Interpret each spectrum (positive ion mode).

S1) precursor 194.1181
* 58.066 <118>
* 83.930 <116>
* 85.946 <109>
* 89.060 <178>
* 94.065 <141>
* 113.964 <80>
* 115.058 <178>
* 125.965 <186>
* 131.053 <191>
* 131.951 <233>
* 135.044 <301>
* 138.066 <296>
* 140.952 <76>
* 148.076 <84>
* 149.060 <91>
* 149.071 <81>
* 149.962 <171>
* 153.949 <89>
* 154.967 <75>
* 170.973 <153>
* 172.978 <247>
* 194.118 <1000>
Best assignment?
Tentative composition C11H16NO2+. This scan alone may not settle the call. Retention 0.7 min.

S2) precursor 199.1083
* 61.029 <73> C2H5O2+ loss of C7H10N2O
* 74.097 <61> C4H12N+ loss of C5H3NO3
* 85.028 <69> C4H5O2+ loss of C5H10N2O
* 106.992 <76>
* 109.076 <102> C6H9N2+ loss of C3H6O3
* 121.076 <496> C7H9N2+ loss of C2H6O3
* 125.003 <62>
* 128.951 <260>
* 133.076 <100> C8H9N2+ loss of CH6O3
* 135.092 <388> C8H11N2+ loss of CH2O2 + H2O
* 135.946 <97>
* 137.071 <74> C7H9N2O+ loss of C2H6O2
* 140.071 <78> C7H10NO2+ loss of C2H5NO
* 145.076 <75> C9H9N2+ loss of 3 H2O
* 146.962 <61>
* 158.961 <92>
* 163.087 <1000> C9H11N2O+ loss of 2 H2O
* 164.090 <74>
* 171.088 <225>
* 181.097 <706> C9H13N2O2+ loss of H2O
* 182.135 <112>
* 199.108 <924> C9H15N2O3+ precursor
Annotation?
Ion C9H15N2O3+, likely [M+H]+ of C9H14N2O3; structure open. (p = 0.88). Retention 0.5 min.
Chance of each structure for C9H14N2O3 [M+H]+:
- 2-Methyl-3-(2',3',4'-trihydroxybutyl)pyrazine, Cc1nccnc1CC(O)C(O)CO 25%
- 4-(6-methylpyrazin-2-yl)butane-1,2,3-triol, Cc1cncc(CC(O)C(O)CO)n1 17%
- other 58%

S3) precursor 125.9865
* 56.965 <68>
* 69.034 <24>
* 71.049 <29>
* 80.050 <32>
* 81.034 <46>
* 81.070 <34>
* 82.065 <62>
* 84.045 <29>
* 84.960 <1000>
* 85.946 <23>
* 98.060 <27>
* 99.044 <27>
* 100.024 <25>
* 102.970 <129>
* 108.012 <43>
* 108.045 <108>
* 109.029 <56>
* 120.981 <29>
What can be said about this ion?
Probably not a sample metabolite as such: calcium adduct ion, CaC3H4NO2+. (p = 0.65). Retention 0.5 min.

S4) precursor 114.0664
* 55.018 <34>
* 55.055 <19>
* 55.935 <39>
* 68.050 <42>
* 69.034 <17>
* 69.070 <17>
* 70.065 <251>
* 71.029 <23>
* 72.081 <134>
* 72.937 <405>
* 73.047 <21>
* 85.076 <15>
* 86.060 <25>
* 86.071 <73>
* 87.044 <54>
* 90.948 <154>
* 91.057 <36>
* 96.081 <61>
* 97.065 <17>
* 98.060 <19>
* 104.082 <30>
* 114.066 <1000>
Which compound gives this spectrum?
Tentative composition C4H8N3O+. Retention 0.6 min.

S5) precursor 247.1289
* 72.081 <1000> C4H10N+ valine immonium
* 73.084 <39>
* 80.948 <56>
* 82.945 <23>
* 84.045 <418> C4H6NO+ loss of C6H13NO4
* 118.086 <800> C5H12NO2+ from *NC(C(=O)O)C(C)C
* 119.090 <45>
* 124.087 <75>
* 130.050 <180> C5H8NO3+ from *C(=O)CCC(N)C(=O)O
* 156.102 <46> C8H14NO2+ loss of C2H5NO3
* 184.097 <247> C9H14NO3+ loss of CH5NO2
* 185.101 <36>
* 191.077 <21>
* 230.103 <162> C10H16NO5+ loss of NH3
* 247.129 <151> C10H19N2O5+ precursor
What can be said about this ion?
[M+H]+ of C10H18N2O5, probably gamma-glutamylvaline, CC(C)C(NC(=O)CCC(N)C(=O)O)C(=O)O. Likely class: Carboxylic acids and derivatives. (p = 0.70). Retention 0.5 min.
Chance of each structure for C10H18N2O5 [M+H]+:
- gamma-glutamylvaline, CC(C)C(NC(=O)CCC(N)C(=O)O)C(=O)O 70%
- 2-amino-5-[[(1S)-1-carboxybutyl]amino]-5-oxopentanoic acid, CCCC(NC(=O)CCC(N)C(=O)O)C(=O)O 4%
- other 26%

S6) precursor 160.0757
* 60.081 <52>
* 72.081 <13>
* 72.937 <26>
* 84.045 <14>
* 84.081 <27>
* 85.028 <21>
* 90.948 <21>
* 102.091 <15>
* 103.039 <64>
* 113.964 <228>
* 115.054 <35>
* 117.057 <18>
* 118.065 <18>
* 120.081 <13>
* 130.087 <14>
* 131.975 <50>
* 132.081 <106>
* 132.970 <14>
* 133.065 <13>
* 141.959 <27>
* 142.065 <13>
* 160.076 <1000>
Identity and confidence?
Ion formula C10H10NO+; adduct and structure open. Retention 0.5 min.

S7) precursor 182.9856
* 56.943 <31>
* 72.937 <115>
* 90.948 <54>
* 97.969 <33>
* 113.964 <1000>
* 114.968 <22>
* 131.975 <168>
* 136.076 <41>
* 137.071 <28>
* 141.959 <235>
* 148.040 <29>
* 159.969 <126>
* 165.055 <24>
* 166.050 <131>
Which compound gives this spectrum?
Likely inorganic or metal-containing ion. (p = 0.80). Retention 0.6 min.

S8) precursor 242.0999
* 69.043 <7>
* 74.024 <16> C2H4NO2+ loss of C7H13NaO3
* 87.993 <8>
* 98.135 <8>
* 112.037 <106> C3H7NNaO2+ loss of C6H10O3
* 120.011 <36>
* 122.027 <22>
* 140.988 <8>
* 145.839 <8>
* 149.961 <10>
* 151.983 <41>
* 153.052 <77> C6H10NaO3+ loss of C3H7NO2
* 153.980 <14>
* 180.065 <13>
* 194.080 <12> C8H13NNaO3+ loss of CH4O2
* 203.053 <14>
* 220.044 <8>
* 224.089 <118> C9H15NNaO4+ loss of H2O
* 225.092 <15>
* 233.893 <9>
* 242.100 <1000> C9H17NNaO5+ precursor
What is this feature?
[M+Na]+ of C9H17NO5, probably pantothenic acid, CC(C)(CO)C(O)C(=O)NCCC(=O)O. Likely class: Organooxygen compounds. (p = 0.75). Retention 0.6 min.
Chance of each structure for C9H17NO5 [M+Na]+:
- pantothenic acid, CC(C)(CO)C(O)C(=O)NCCC(=O)O 75%
- other 25%

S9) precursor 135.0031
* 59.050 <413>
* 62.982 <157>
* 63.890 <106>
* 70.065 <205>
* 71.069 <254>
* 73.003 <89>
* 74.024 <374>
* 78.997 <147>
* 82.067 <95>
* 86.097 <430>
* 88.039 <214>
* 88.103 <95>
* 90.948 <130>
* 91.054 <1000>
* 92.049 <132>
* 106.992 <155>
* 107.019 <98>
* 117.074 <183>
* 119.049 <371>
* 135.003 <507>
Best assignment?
No confident match or formula. Retention 0.5 min.

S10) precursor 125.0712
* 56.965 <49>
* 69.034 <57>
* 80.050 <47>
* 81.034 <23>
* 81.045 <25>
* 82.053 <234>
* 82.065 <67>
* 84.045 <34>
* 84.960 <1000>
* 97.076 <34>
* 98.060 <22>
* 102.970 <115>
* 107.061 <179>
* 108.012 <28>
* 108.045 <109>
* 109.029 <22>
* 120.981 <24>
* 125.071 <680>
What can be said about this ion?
Ion C6H9N2O+, likely [M+H]+ of C6H8N2O; structure open. Retention 0.5 min.

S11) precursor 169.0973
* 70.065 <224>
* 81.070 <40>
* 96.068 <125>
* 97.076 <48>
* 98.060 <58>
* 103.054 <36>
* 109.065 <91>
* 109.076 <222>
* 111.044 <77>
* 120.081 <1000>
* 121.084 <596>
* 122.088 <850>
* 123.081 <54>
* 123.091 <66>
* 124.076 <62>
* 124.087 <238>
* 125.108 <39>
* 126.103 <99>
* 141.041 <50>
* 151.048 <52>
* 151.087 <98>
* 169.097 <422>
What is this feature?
Ion formula C8H13N2O2+; adduct and structure open. Retention 0.5 min.

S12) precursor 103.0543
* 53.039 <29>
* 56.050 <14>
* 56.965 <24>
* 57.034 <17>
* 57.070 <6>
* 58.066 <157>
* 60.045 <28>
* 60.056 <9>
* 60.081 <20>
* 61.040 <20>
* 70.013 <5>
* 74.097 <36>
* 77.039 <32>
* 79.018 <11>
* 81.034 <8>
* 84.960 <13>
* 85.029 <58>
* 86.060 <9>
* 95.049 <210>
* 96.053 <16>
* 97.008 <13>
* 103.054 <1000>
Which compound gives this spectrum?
Ion formula C8H7+; adduct and structure open. Another ion of the same compound would help confirm this. Retention 0.5 min.

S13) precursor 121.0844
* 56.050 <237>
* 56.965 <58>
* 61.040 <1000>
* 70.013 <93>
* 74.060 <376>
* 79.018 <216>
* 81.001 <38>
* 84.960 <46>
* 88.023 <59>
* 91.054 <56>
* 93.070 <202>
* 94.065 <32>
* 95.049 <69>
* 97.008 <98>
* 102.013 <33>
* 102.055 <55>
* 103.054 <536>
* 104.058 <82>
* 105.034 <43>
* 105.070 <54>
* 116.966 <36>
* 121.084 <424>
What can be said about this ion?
Small ions: 74.060 C3H8NO+. Retention 0.6 min.

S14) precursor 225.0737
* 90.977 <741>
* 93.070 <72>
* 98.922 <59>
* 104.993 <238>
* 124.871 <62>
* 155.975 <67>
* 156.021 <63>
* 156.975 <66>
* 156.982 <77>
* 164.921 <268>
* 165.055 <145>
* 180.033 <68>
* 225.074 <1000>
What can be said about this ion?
Tentative composition C9H14NaO5+. Another ion of the same compound would help confirm this. Retention 0.6 min.

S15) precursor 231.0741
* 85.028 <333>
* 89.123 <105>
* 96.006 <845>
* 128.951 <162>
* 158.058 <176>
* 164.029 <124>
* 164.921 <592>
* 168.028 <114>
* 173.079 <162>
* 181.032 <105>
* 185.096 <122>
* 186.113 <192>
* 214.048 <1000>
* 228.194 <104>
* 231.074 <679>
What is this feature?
Precursor loses NH3 to 214.048. Small ions: 85.028 C4H5O2+. Retention 0.5 min.

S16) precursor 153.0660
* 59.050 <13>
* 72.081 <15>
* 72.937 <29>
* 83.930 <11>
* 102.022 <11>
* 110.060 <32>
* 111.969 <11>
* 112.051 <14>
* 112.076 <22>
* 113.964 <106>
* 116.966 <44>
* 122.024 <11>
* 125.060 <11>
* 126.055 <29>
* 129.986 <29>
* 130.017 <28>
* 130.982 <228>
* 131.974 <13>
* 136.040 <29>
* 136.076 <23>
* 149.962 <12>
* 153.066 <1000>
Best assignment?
Tentative composition C7H9N2O2+. Retention 0.5 min.

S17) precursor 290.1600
* 57.034 <21>
* 60.081 <206> C3H10N+
* 85.029 <833> C4H5O2+
* 86.032 <34>
* 101.060 <198> C5H9O2+ loss of C8H15NO4
* 103.039 <83> C4H7O3+ loss of C9H17NO3
* 111.044 <45> C6H7O2+ loss of C7H17NO4
* 129.055 <295> C6H9O3+ loss of C7H15NO3
* 130.058 <18>
* 144.102 <50> C7H14NO2+ loss of C6H10O4
* 147.066 <25>
* 164.921 <66>
* 213.076 <79> C10H13O5+ loss of C3H11NO
* 231.086 <369> C10H15O6+ loss of C3H9N
* 232.090 <38>
* 290.160 <1000> C13H24NO6+ precursor
What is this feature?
A weak lead: CAR 6:1;O2, C13H23NO6, [M+H]+. (p = 0.58). Retention 0.6 min.

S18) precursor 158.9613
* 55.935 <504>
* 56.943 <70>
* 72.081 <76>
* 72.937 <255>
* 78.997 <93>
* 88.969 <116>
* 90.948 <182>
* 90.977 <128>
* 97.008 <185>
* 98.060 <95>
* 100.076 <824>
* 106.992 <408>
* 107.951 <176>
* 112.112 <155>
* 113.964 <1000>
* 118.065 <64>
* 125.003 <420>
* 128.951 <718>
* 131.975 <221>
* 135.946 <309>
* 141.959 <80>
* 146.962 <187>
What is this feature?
Likely inorganic or metal-containing ion. (p = 0.80). Retention 0.6 min.

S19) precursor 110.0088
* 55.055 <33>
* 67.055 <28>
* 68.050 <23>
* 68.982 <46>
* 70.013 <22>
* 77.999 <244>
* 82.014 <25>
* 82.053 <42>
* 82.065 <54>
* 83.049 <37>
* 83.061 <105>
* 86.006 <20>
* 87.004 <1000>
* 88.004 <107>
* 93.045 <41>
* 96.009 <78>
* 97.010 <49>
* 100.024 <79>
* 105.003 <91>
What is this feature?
Probably not a sample metabolite as such: magnesium adduct ion, MgC3H4NO2+. (p = 0.94). Retention 0.4 min.

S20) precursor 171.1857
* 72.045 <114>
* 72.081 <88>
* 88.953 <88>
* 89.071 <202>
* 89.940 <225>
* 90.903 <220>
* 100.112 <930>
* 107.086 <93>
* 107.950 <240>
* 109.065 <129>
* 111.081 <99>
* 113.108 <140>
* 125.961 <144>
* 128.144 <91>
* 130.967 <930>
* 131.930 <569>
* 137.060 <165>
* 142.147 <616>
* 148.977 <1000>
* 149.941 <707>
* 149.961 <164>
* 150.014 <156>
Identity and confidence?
Ion C10H23N2+, likely [M+H]+ of C10H22N2; structure open. Much of the strong signal is not assigned to this ion. Retention 0.7 min.

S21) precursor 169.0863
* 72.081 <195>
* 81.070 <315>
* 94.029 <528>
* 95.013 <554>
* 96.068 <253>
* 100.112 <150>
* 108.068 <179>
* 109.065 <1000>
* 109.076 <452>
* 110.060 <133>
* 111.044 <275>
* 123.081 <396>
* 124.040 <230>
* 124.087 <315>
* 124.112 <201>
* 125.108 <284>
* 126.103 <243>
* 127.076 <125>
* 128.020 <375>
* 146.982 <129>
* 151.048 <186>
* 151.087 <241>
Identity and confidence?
Tentative composition C9H13O3+. May be an in-source fragment. Retention 0.7 min.

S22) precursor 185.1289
* 85.029 <44> C4H5O2+ loss of C5H12N2
* 98.060 <57> C5H8NO+ loss of C4H9NO
* 100.076 <65> C5H10NO+ loss of C4H7NO
* 125.108 <294> C7H13N2+ loss of C2H4O2
* 126.092 <1000> C7H12NO+ loss of C2H5NO
* 127.095 <81>
* 143.118 <141> C7H15N2O+ loss of C2H2O
* 185.129 <221> C9H17N2O2+ precursor
What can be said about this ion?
Ion C9H17N2O2+, likely [M+H]+ of C9H16N2O2; structure open. (p = 0.87). Retention 0.7 min.
Chance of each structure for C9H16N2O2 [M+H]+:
- N-[3-(2-oxopyrrolidin-1-yl)propyl]acetamide, CC(=O)NCCCN1CCCC1=O 44%
- other 56%

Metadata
Organism or sample type: Homo sapiens
Instrument: Q Exactive
Study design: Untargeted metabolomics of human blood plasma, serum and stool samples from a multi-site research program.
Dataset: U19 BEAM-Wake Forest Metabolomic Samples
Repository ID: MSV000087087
